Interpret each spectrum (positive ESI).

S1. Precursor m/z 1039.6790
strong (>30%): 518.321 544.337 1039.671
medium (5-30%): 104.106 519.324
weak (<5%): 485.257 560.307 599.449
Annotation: Tentative composition C52H101N2O14P2+. Another ion of the same compound would help confirm this. Retention time: 220 s.

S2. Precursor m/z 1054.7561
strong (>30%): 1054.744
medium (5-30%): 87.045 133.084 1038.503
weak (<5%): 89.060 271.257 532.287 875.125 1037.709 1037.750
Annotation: By mass alone: 89.060 C4H9O2+, 87.045 C4H7O2+. No formula scored well. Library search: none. Retention time: 200 s.

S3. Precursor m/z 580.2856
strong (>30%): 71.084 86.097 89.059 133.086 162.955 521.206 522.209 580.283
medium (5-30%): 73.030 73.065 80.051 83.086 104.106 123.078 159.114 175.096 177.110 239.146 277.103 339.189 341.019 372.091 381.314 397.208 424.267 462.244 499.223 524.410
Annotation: Tentative composition C28H48KNO7P+. Another ion of the same compound would help confirm this. Retention time: 187 s.
Peak assignments: 580.283 = precursor; 521.206 = C25H39KO7P+; 499.223 = C23H41KO7P+; 341.019 = C12H15KO7P+; 175.096 = C8H15O4+; 162.955 = C2H5KO4P+; 86.097 = C5H12N+; 83.086 = C6H11+; 73.065 = C4H9O+; 71.084 = C5H11+

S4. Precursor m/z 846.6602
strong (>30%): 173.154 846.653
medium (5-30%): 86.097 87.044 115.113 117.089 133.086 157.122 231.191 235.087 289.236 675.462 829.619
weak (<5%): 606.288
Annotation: Ion C43H92NO14+, likely [M+NH4]+ of C43H88O14; structure open. Class: Organooxygen compounds. This scan alone may not settle the call. Retention time: 210 s.
Chance of each structure for C43H88O14 [M+NH4]+: CCCCOCC(C)OCC(C)OCC(C)OCC(C)OCC(C)OCC(C)OCC(C)OCC(C)OCC(C)OCC(C)OCC(C)OCC(C)OCC(C)O (in silico): 12%; CCCCOC(C)COC(C)COC(C)COC(C)COC(C)COC(C)COC(C)COC(C)COC(C)COC(C)COC(C)COC(C)COC(C)CO: 7%; something else: 81%
Peak assignments: 846.653 = precursor; 829.619 = C43H89O14+; 289.236 = C16H33O4+; 173.154 = C10H21O2+; 157.122 = C9H17O2+; 133.086 = C6H13O3+; 87.044 = C4H7O2+

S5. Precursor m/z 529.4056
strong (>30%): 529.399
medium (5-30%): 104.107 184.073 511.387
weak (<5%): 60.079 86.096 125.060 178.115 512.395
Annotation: By mass alone: 104.107 C5H14NO+, 86.096 C5H12N+. Formula candidates: C32H53N2O4+ 0.10. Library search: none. Retention time: 218 s.

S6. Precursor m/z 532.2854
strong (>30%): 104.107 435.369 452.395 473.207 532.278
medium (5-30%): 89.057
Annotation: Neutral losses: C3H9N to 473.207. By mass alone: 104.107 C5H14NO+. No formula scored well. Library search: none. Retention time: 199 s.

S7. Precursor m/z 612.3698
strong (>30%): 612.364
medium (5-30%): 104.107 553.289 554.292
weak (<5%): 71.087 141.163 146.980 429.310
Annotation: Likely the lipid PC 22:2 (C30H56NO8P, [M+Na]+). Another ion of the same compound would help confirm this. Retention time: 227 s.
Peak assignments: 612.364 = precursor; 553.289 = C27H47NaO8P+; 141.163 = C10H21+; 104.107 = C5H14NO+

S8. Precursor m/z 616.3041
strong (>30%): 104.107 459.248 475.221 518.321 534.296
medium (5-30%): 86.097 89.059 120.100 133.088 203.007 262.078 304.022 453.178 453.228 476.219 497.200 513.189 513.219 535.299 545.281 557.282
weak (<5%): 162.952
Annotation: Neutral losses: H3PO4 to 518.321. By mass alone: 104.107 C5H14NO+, 89.059 C4H9O2+, 86.097 C5H12N+. No formula scored well. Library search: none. Retention time: 217 s.

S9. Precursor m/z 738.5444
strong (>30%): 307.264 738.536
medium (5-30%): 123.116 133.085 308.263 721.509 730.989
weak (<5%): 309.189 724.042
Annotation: [M+NH4]+ of C38H72O12; a weak lead is CCCCCC=CCC=CCCCCCCCC(=O)OCCOCCOCCOCCOCCOCCOCCOCCOCCOCCO or something close to it. This scan alone may not settle the call. Retention time: 225 s.
Chance of each structure for C38H72O12 [M+NH4]+: CCCCCC=CCC=CCCCCCCCC(=O)OCCOCCOCCOCCOCCOCCOCCOCCOCCOCCO: 66%; something else: 34%
Peak assignments: 738.536 = precursor; 721.509 = C38H73O12+; 309.189 = C14H29O7+; 307.264 = C20H35O2+; 123.116 = C9H15+

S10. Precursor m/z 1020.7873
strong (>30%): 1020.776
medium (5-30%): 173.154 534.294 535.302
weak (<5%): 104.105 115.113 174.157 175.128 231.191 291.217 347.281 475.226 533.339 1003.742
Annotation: By mass alone: 173.154 C10H21O2+, 115.113 C7H15O+. No formula scored well. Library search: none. Retention time: 224 s.

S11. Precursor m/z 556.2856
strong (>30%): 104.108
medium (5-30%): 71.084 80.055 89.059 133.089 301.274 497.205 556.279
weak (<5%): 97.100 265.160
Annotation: Tentatively the lipid LPC 18:3 (C26H48NO7P, [M+K]+). Retention time: 192 s.
Peak assignments: 556.279 = precursor; 497.205 = C23H39KO7P+; 301.274 = C18H37O3+; 104.108 = C5H14NO+; 97.100 = C7H13+

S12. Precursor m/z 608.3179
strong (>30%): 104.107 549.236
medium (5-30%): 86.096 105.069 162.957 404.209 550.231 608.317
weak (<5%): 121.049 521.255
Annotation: Neutral losses: C3H9N to 549.236. By mass alone: 104.107 C5H14NO+, 86.096 C5H12N+. No formula scored well. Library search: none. Retention time: 206 s.

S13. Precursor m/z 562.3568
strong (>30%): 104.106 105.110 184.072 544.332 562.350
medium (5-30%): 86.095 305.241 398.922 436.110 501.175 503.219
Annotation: Tentatively the lipid PC 20:2 (C28H52NO8P, [M+H]+). This scan alone may not settle the call. Retention time: 204 s.
Peak assignments: 562.350 = precursor; 184.072 = C9H12O4+•; 104.106 = C5H14NO+

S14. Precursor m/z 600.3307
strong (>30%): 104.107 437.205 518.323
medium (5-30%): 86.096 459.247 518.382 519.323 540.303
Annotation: Neutral losses: C2H4O2 to 540.303. By mass alone: 104.107 C5H14NO+, 86.096 C5H12N+. No formula scored well. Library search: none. Retention time: 215 s.

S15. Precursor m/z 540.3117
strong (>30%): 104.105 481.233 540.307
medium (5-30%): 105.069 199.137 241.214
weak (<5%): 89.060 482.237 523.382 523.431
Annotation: Tentative composition C26H48NNaO7P+. Another ion of the same compound would help confirm this. Retention time: 193 s.

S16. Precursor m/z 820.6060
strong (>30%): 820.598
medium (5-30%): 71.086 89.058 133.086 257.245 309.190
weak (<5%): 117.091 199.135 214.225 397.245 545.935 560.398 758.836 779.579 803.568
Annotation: Tentative composition C40H86NO15+. Retention time: 190 s.
Peak assignments: 820.598 = precursor; 803.568 = C40H83O15+; 309.190 = C14H29O7+; 199.135 = C14H17N+•; 133.086 = C6H13O3+; 117.091 = C6H13O2+; 71.086 = C5H11+

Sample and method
Acquired on: 6560 Q-TOF LC/MS
Study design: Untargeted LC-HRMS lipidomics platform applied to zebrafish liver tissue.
Run type: pooled QC
Title: Lipidomics of zebrafish liver tissues
Repository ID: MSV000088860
